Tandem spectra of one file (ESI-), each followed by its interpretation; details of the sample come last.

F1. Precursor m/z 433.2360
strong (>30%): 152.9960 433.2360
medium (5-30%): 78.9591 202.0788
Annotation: Tentatively the lipid LPA 18:2 (C21H39O7P, [M-H]-).
Annotated peaks: m/z 78.9591 O3P- | m/z 152.9960 C3H6O5P- | m/z 433.2360 C21H38O7P- precursor

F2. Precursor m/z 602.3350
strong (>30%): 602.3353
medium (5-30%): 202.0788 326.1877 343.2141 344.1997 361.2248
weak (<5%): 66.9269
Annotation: Ion formula probably C34H44N5O5-.
Annotated peaks: m/z 326.1877 C19H24N3O2- | m/z 343.2141 C19H27N4O2- | m/z 361.2248 C19H29N4O3- | m/z 602.3353 C34H44N5O5- precursor
Ranked candidates for C34H45N5O5 [M-H]-: Nidulanin A, C=CC(C)(C)Nc1ccccc1C(=O)CC1NC(=O)C(C(C)C)NC(=O)C(C(C)C)NC(=O)C(Cc2ccccc2)NC1=O, p=0.43 | other, p=0.57

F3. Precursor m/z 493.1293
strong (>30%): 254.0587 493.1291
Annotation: [M-H]- of C30H22O7; a weak lead is Palmidin C, Cc1cc(O)c2c(c1)C(C1c3cc(C)cc(O)c3C(=O)c3c(O)cc(O)cc31)c1cccc(O)c1C2=O or something close to it. Class: Anthracenes.
Annotated peaks: m/z 254.0587 C15H10O4-• | m/z 493.1291 C30H21O7- precursor
Ranked candidates for C30H22O7 [M-H]-: Palmidin C, Cc1cc(O)c2c(c1)C(C1c3cc(C)cc(O)c3C(=O)c3c(O)cc(O)cc31)c1cccc(O)c1C2=O, p=0.39 | other, p=0.61

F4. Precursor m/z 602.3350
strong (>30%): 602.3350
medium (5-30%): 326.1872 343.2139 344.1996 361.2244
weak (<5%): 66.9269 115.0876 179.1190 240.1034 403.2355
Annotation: Ion formula probably C34H44N5O5-.
Annotated peaks: m/z 115.0876 C5H11N2O- | m/z 179.1190 C10H15N2O- | m/z 240.1034 C15H14NO2- | m/z 326.1872 C19H24N3O2- | m/z 343.2139 C19H27N4O2- | m/z 361.2244 C19H29N4O3- | m/z 403.2355 C21H31N4O4- | m/z 602.3350 C34H44N5O5- precursor
Ranked candidates for C34H45N5O5 [M-H]-: Nidulanin A, C=CC(C)(C)Nc1ccccc1C(=O)CC1NC(=O)C(C(C)C)NC(=O)C(C(C)C)NC(=O)C(Cc2ccccc2)NC1=O, p=0.43 | other, p=0.57

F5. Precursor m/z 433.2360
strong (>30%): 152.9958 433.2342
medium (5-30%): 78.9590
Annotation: Tentatively the lipid LPA 18:2 (C21H39O7P, [M-H]-).
Annotated peaks: m/z 78.9590 O3P- | m/z 152.9958 C3H6O5P- | m/z 433.2342 C21H38O7P- precursor

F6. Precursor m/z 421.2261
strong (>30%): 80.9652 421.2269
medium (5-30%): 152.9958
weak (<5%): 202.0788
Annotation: [M-H]- of C20H38O7S; a weak lead is Docusate, CCCCC(CC)COC(=O)CC(C(=O)OCC(CC)CCCC)S(=O)(=O)O or something close to it.
Annotated peaks: m/z 80.9652 HO3S- | m/z 421.2269 C20H37O7S- precursor
Ranked candidates for C20H38O7S [M-H]-: Docusate, CCCCC(CC)COC(=O)CC(C(=O)OCC(CC)CCCC)S(=O)(=O)O, p=0.48 | other, p=0.52

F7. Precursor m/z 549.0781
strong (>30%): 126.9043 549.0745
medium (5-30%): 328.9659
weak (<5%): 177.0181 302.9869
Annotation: Likely inorganic or metal-containing ion.

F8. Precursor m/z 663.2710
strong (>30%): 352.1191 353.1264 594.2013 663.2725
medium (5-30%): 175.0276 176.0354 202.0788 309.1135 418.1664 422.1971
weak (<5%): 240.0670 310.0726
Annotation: Ranked ion formulas (unconfirmed): C39H39N2O8- (score 0.35, explains 100%).
